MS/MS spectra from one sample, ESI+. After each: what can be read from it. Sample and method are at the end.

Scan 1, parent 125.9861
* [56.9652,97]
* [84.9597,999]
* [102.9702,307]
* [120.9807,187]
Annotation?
Reads as calcium adduct ion (CaC3H4NO2+). tR 190 s.

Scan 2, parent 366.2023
* [60.0448,43] "C2H6NO+"
* [86.0965,278] "C5H12N+"
* [87.0553,84] "C3H7N2O+"
* [120.0807,131] "C8H10N+"
* [128.1069,46] "C7H14NO+"
* [166.0863,122] "C9H12NO2+"
* [173.1285,999] "C8H17N2O2+ (C10H11NO3 lost)"
* [174.1321,45]
* [201.1234,181] "C9H17N2O3+ (C9H11NO2 lost)"
Annotation?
[M+H]+ of C18H27N3O5; a weak lead is Ser-Leu-Phe, CC(C)CC(NC(=O)C(N)CO)C(=O)NC(Cc1ccccc1)C(=O)O or something close to it. tR 178 s.
Possible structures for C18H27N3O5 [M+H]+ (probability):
- Ser-Leu-Phe, CC(C)CC(NC(=O)C(N)CO)C(=O)NC(Cc1ccccc1)C(=O)O 26%
- Ser-Ile-Phe, CCC(C)C(NC(=O)C(N)CO)C(=O)NC(Cc1ccccc1)C(=O)O 7%
- other 67%

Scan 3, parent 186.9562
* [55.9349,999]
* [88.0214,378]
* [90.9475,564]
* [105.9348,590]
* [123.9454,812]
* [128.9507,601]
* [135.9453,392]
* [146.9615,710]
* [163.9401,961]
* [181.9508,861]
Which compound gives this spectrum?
Reads as inorganic or metal-containing ion. tR 152 s.

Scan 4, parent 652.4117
* [70.0654,66]
* [87.0441,129] "C4H7O2+"
* [89.0597,999] "C4H9O2+"
* [131.0703,42] "C6H11O3+"
* [133.0859,616] "C6H13O3+"
* [177.1119,190] "C8H17O4+"
Identity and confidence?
Tentative composition C28H62NO15+. tR 187 s.

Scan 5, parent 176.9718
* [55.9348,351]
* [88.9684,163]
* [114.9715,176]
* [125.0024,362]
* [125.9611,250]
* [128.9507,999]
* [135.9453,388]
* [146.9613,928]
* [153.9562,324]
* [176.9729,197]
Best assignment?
Reads as inorganic or metal-containing ion. tR 176 s.

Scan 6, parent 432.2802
* [70.0654,183]
* [87.0441,50] "C4H7O2+"
* [89.0597,999] "C4H9O2+"
* [133.0858,667] "C6H13O3+"
* [177.1121,191] "C8H17O4+"
* [415.2532,142] "C18H39O10+ (NH3 lost)"
Which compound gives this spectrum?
Likely Nonaethylene glycol, OCCOCCOCCOCCOCCOCCOCCOCCOCCO (C18H38O10, [M+NH4]+). tR 157 s.
Possible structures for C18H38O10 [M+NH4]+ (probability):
- Nonaethylene glycol, OCCOCCOCCOCCOCCOCCOCCOCCOCCO 87%
- other 13%

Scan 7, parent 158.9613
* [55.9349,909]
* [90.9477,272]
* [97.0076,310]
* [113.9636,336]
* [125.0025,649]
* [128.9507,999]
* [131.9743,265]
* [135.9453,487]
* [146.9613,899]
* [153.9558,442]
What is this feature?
Reads as inorganic or metal-containing ion. tR 159 s.

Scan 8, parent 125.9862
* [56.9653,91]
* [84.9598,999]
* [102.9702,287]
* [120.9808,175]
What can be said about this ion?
Reads as calcium adduct ion (CaC3H4NO2+). tR 157 s.

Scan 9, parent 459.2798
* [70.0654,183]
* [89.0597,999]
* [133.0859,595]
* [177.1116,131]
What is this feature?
Low-mass fragments fit 133.0859 C6H13O3+, 89.0597 C4H9O2+, 70.0654 C4H8N+. Possible markers: 133.0859 (polyethylene glycol unit), 89.0597 (polyethylene glycol unit), 70.0654 (proline immonium). tR 165 s.

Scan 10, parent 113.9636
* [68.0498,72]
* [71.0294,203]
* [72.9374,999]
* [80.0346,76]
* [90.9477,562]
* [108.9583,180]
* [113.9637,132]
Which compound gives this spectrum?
Reads as iron adduct ion (FeC2H4NO+). tR 157 s.

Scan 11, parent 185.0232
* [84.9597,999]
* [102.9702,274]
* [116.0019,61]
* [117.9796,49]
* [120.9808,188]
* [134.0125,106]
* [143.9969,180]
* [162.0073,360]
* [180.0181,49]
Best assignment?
Reads as calcium adduct ion (CaC5H9N2O3+). tR 176 s.

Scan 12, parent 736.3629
* [70.0654,999] "C4H8N+"
* [183.0770,64] "C8H11N2O3+"
* [241.2315,44]
* [266.1134,631] "C12H16N3O4+"
* [335.1697,259] "C15H27O8+"
* [363.1656,298]
* [448.2558,200]
* [476.2490,215]
* [568.3156,68] "C31H38N9O2+ (CH12O9 lost)"
* [638.8268,47]
Annotation?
Ion C32H50N9O11+, likely [M+H]+ of C32H49N9O11; structure open. Likely class: Polypeptides. tR 151 s.

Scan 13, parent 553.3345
* [70.0654,916] "C4H8N+"
* [86.0967,91] "C5H12N+"
* [129.1029,63] "C6H13N2O+"
* [154.0863,71] "C8H12NO2+"
* [200.1393,200] "C9H18N3O2+"
* [228.1336,86] "C10H18N3O3+"
* [229.1544,702] "C11H21N2O3+"
* [279.1338,61] "C14H19N2O4+"
* [326.2072,999] "C16H28N3O4+"
* [327.2083,70]
Best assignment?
[M+H]+ of C26H44N6O7; a weak lead is CCC(C)C(NC(=O)C(N)CC(N)=O)C(=O)N1CCCC1C(=O)N1CCCC1C(=O)NC(CC(C)C)C(=O)O or something close to it. Likely class: Polypeptides. tR 183 s.
Possible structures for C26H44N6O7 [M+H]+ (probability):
- CCC(C)C(NC(=O)C(N)CC(N)=O)C(=O)N1CCCC1C(=O)N1CCCC1C(=O)NC(CC(C)C)C(=O)O 30%
- CCC(C)C(NC(=O)C1CCCN1C(=O)C1CCCN1C(=O)C(NC(=O)C(N)CC(N)=O)C(C)CC)C(=O)O (in silico) 10%
- other 60%

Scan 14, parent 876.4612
* [70.0655,999] "C4H8N+"
* [98.0600,246] "C5H8NO+"
* [120.0807,310] "C8H10N+"
* [126.0550,471] "C6H8NO2+"
* [195.1120,308] "C10H15N2O2+"
* [226.1192,459] "C10H16N3O3+"
* [227.1025,174] "C10H15N2O4+"
* [341.1824,202]
* [438.2328,631] "C19H36NO10+"
* [632.3408,226]
Best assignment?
Tentative composition C44H62N9O10+. tR 180 s.

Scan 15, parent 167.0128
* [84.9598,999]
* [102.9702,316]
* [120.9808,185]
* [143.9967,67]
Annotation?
Reads as inorganic or metal-containing ion. tR 163 s.

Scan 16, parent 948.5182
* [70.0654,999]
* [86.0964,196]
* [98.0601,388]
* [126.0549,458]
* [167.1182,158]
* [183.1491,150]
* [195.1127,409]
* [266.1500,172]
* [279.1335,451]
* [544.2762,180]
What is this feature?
Low-mass fragments fit 167.1182 C9H15N2O+, 126.0549 C6H8NO2+, 98.0601 C5H8NO+, 86.0964 C5H12N+, 70.0654 C4H8N+. Possible markers: 86.0964 (leucine or isoleucine immonium), 70.0654 (proline immonium). tR 174 s.

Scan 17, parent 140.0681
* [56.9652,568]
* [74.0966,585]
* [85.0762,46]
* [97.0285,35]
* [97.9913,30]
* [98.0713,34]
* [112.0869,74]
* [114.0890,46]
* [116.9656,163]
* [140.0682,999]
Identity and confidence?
Low-mass fragments fit 98.0713 C4H8N3+. tR 181 s.

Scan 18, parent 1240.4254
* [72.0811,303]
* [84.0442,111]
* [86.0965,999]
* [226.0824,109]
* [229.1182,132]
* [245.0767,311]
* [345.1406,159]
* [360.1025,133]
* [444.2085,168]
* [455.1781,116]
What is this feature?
Low-mass fragments fit 86.0965 C5H12N+, 84.0442 C4H6NO+, 72.0811 C4H10N+. Possible markers: 86.0965 (leucine or isoleucine immonium). tR 150 s.

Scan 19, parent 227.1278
* [83.0857,105] "C6H11+ (C6H8O4 lost)"
* [84.9598,136]
* [97.1012,472] "C7H13+ (C5H6O4 lost)"
* [107.0855,158] "C8H11+ (C4H8O4 lost)"
* [125.0961,545] "C8H13O+ (C4H6O3 lost)"
* [162.0074,239]
* [163.9403,150]
* [181.9510,112]
* [189.1120,327] "C9H17O4+ (C3H2 lost)"
* [227.1279,999] "C12H19O4+ precursor"
Annotation?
Tentative composition C12H19O4+. tR 186 s.

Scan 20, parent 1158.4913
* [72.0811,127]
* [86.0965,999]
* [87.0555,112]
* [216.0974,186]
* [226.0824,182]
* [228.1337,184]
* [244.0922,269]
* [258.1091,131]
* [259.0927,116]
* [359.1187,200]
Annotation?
Low-mass fragments fit 87.0555 C3H7N2O+, 86.0965 C5H12N+, 72.0811 C4H10N+. Possible markers: 86.0965 (leucine or isoleucine immonium). tR 154 s.

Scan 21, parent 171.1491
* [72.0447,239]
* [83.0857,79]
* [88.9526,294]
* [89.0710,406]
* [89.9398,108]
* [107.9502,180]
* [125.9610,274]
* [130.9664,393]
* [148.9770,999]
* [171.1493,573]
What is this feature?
Tentative composition C9H19N2O+. Some main peaks are unassigned, so the spectrum may be mixed. tR 160 s.

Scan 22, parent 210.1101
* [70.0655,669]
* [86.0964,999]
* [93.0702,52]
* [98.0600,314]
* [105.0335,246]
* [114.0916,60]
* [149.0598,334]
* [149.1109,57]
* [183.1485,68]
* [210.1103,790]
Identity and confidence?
Low-mass fragments fit 114.0916 C6H12NO+, 98.0600 C5H8NO+, 86.0964 C5H12N+, 70.0655 C4H8N+. Possible markers: 86.0964 (leucine or isoleucine immonium), 70.0655 (proline immonium). Formula candidates: C9H17NNaO3+ 0.15. tR 151 s.

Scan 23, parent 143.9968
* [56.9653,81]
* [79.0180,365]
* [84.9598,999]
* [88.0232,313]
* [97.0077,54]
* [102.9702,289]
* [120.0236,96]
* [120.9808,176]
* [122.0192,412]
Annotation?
Reads as inorganic or metal-containing ion. A better scan would help confirm this. tR 161 s.

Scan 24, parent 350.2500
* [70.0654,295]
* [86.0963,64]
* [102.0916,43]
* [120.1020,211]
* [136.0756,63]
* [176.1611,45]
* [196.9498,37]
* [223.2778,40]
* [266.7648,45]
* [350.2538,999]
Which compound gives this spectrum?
Low-mass fragments fit 136.0756 C8H10NO+, 120.1020 C5H14NO2+, 102.0916 C5H12NO+, 86.0963 C5H12N+, 70.0654 C4H8N+. Possible markers: 136.0756 (tyrosine immonium), 86.0963 (leucine or isoleucine immonium), 70.0654 (proline immonium). tR 178 s.

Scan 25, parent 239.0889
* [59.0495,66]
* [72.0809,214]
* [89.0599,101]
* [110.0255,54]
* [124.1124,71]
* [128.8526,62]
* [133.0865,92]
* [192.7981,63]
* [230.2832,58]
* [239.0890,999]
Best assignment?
Low-mass fragments fit 133.0865 C6H13O3+, 89.0599 C4H9O2+, 72.0809 C4H10N+, 59.0495 C3H7O+. Possible markers: 133.0865 (polyethylene glycol unit), 89.0599 (polyethylene glycol unit). tR 159 s.

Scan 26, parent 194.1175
* [58.0655,198] "C3H8N+ (C8H8O2 lost)"
* [135.0440,534] "C8H7O2+ (C3H9N lost)"
* [138.0660,111]
* [149.0599,29] "C9H9O2+ (C2H7N lost)"
* [170.9736,27]
* [194.1174,999] "C11H16NO2+ precursor"
Which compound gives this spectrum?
Tentatively (4-carboxyphenyl)methyl-trimethylazanium, C[N+](C)(C)Cc1ccc(C(=O)O)cc1 (C11H16NO2, [M]+). tR 164 s.
Possible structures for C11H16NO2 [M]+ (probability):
- (4-carboxyphenyl)methyl-trimethylazanium, C[N+](C)(C)Cc1ccc(C(=O)O)cc1 56%
- (3-carboxyphenyl)methyl-trimethylazanium, C[N+](C)(C)Cc1cccc(C(=O)O)c1 6%
- other 38%

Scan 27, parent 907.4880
* [70.0654,999] "C4H8N+"
* [72.0811,221] "C4H10N+"
* [101.0707,148] "C4H9N2O+"
* [181.0973,163] "C9H13N2O2+"
* [199.1075,280] "C9H15N2O3+"
* [208.1077,275] "C10H14N3O2+"
* [227.1031,621]
* [229.1541,194] "C11H21N2O3+"
* [262.1543,163] "C14H20N3O2+"
* [355.1606,620]
Identity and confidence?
Ion C41H67N10O13+, likely [M+H]+ of C41H66N10O13; structure open. tR 165 s.

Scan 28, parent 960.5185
* [70.0654,999] "C4H8N+"
* [72.0809,116] "C4H10N+"
* [98.0600,464] "C5H8NO+"
* [126.0549,651] "C6H8NO2+"
* [167.1178,189] "C9H15N2O+"
* [195.1127,431] "C10H15N2O2+"
* [279.1334,566] "C14H19N2O4+"
* [376.1868,650]
* [473.2391,256]
* [570.2931,207]
Which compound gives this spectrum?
Tentative composition C49H70N9O11+. tR 169 s.

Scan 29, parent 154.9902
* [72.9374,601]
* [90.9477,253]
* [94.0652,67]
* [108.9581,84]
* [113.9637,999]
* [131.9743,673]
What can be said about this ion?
Reads as inorganic or metal-containing ion. tR 154 s.

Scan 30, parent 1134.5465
* [70.0654,999] "C4H8N+"
* [115.0867,176] "C5H11N2O+"
* [183.1492,383] "C10H19N2O+"
* [198.1230,132] "C9H16N3O2+"
* [211.1433,399] "C11H19N2O2+"
* [226.1187,571] "C10H16N3O3+"
* [240.0971,162] "C10H14N3O4+"
* [258.1075,159]
* [279.1335,610] "C14H19N2O4+"
* [504.2444,215]
Identity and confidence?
Tentative composition C54H76N11O16+. tR 182 s.

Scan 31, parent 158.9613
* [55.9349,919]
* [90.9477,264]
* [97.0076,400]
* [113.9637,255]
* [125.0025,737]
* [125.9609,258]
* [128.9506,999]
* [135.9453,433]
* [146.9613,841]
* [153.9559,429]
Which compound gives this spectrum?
Reads as inorganic or metal-containing ion. tR 189 s.

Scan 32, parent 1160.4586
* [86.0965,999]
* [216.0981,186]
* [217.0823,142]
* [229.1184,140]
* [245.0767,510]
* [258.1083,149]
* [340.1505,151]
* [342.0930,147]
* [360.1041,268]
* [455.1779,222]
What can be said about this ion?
Low-mass fragments fit 86.0965 C5H12N+. Possible markers: 86.0965 (leucine or isoleucine immonium). tR 160 s.

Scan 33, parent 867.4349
* [70.0654,999] "C4H8N+"
* [141.1023,552] "C7H13N2O+"
* [155.0814,185] "C7H11N2O2+"
* [169.0968,468] "C8H13N2O2+"
* [173.0922,419] "C7H13N2O3+"
* [217.1339,272] "C13H17N2O+"
* [226.1189,220] "C10H16N3O3+"
* [230.1141,263]
* [323.1698,176]
* [474.2344,351]
What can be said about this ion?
Ion C41H59N10O11+, likely [M+H]+ of C41H58N10O11; structure open. tR 168 s.

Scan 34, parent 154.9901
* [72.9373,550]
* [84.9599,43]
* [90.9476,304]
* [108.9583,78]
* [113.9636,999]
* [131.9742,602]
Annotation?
Reads as inorganic or metal-containing ion. tR 185 s.

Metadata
Source: Homo sapiens
Mass spectrometer: Q Exactive
Study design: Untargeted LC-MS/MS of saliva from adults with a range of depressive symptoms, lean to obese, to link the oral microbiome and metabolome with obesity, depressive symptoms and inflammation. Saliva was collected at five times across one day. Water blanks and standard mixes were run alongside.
Sample metadata: extract: 80% methanol; time: 19:00 h; material: saliva
Title: SEED - Saliva Dataset
